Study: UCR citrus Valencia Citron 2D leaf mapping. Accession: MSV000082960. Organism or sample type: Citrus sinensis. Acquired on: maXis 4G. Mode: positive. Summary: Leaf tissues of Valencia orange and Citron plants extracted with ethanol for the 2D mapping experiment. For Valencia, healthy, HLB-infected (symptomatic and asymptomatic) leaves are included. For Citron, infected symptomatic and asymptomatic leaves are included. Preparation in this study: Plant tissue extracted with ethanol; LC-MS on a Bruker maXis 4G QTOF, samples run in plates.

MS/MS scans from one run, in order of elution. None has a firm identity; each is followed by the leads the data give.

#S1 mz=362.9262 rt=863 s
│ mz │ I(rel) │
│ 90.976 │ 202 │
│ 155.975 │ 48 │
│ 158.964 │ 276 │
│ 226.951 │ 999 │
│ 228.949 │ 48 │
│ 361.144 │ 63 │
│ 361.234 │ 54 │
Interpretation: Reads as inorganic or metal-containing ion.

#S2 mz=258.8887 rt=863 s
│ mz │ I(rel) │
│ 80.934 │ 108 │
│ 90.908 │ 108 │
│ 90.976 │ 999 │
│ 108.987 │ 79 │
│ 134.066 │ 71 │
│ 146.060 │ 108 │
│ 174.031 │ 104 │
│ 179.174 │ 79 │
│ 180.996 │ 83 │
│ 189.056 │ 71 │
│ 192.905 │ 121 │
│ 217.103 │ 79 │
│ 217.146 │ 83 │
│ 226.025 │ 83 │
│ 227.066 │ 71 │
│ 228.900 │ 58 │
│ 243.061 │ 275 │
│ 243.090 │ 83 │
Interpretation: Likely salt cluster ion: CH5O4Cl2Na3K+. A better scan would help confirm this.

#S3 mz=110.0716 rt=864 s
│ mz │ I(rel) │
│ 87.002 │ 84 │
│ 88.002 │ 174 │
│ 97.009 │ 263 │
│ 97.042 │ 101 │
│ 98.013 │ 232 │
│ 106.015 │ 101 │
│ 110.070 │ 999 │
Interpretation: Best ion formula, uncertain: C5H8N3+. A better scan would help confirm this.

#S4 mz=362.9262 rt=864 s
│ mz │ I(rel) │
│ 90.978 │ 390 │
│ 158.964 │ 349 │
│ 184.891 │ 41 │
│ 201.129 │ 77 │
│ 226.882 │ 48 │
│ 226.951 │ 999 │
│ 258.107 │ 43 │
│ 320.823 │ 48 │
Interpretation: Reads as inorganic or metal-containing ion.

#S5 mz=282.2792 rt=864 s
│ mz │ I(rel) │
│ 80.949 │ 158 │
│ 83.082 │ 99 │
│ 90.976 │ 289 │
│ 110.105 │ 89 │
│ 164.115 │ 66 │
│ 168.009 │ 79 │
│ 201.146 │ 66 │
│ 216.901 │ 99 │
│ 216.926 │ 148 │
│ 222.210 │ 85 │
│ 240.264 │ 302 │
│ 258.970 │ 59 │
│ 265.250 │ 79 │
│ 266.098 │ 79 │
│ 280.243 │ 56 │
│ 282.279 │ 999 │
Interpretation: Best ion formula, uncertain: C18H36NO+.

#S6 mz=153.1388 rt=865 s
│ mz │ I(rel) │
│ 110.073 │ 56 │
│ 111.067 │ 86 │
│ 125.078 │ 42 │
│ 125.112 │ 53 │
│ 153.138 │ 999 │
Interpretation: Best ion formula, uncertain: C9H17N2+. A better scan would help confirm this.

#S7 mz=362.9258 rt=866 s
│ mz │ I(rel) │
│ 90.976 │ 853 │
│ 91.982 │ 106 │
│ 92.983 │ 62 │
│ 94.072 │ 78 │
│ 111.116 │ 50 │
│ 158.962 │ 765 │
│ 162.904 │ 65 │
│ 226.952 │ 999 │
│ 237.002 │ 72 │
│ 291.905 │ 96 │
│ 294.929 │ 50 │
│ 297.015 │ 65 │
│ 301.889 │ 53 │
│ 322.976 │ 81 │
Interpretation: Reads as inorganic or metal-containing ion.

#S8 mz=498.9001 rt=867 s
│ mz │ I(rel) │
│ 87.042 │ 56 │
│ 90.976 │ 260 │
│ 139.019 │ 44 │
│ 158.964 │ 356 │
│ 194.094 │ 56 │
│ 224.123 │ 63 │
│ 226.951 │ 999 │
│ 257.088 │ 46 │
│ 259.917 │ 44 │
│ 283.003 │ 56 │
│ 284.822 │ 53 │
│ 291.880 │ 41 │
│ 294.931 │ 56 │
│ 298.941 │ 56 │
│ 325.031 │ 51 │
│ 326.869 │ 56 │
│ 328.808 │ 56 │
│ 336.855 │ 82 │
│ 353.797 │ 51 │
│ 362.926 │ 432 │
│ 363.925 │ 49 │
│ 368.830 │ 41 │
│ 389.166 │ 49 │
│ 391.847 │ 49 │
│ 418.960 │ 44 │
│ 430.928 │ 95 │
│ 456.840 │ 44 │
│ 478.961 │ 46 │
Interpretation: Reads as inorganic or metal-containing ion.

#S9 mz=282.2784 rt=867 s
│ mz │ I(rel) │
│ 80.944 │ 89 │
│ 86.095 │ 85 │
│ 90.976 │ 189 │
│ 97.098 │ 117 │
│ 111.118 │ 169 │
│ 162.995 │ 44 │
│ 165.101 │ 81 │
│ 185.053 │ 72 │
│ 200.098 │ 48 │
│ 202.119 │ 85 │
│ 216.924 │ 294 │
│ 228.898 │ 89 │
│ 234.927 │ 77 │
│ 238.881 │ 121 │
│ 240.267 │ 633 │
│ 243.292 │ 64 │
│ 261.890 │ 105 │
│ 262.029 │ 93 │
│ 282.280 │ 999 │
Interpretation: Neutral losses: C2H2O to 240.267. C18H36NO+; most likely C18H35NO as [M+H]+. No structure assigned.

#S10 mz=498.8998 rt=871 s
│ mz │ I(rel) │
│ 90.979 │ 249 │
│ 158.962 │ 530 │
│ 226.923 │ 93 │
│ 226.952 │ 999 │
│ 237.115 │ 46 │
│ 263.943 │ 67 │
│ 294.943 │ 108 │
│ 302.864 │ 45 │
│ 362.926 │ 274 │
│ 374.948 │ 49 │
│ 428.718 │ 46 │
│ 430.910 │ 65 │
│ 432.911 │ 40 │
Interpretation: Reads as inorganic or metal-containing ion.

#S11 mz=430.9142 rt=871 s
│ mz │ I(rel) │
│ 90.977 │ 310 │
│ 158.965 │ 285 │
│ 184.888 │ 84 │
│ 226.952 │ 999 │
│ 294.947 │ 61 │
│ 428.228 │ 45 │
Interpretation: Reads as inorganic or metal-containing ion.

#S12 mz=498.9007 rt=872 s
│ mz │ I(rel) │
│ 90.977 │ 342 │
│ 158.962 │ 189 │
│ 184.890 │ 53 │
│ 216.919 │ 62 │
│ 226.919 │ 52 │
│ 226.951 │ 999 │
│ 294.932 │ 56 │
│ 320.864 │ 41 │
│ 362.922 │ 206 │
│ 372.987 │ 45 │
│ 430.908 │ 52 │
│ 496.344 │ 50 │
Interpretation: Reads as inorganic or metal-containing ion.

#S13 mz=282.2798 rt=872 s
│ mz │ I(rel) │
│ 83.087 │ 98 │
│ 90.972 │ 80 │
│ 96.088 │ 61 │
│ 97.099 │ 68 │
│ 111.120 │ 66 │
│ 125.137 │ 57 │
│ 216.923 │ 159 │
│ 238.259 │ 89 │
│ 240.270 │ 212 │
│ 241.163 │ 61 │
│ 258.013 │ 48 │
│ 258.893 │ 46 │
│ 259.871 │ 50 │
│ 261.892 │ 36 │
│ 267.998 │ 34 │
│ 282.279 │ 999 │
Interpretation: Neutral losses: C2H2O to 240.270. Composition C18H36NO+; not identified further. A better scan would help confirm this.

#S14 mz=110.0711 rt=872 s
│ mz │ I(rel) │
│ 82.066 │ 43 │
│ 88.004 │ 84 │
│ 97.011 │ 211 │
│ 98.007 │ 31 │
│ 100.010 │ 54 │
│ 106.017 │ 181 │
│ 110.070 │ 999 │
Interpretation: C5H8N3+; most likely C5H7N3 as [M+H]+. No structure assigned.

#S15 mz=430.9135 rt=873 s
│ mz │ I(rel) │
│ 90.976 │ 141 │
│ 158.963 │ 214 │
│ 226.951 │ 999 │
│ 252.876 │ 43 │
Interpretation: Reads as inorganic or metal-containing ion.

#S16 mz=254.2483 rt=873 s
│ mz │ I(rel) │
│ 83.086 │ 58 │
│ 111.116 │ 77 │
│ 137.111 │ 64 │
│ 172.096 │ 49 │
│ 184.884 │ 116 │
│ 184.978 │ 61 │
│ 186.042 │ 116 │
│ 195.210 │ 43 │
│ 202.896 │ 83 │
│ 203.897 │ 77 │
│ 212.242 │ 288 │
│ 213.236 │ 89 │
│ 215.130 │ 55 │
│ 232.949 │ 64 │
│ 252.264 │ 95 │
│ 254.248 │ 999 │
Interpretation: Best ion formula, uncertain: C16H32NO+. A better scan would help confirm this.
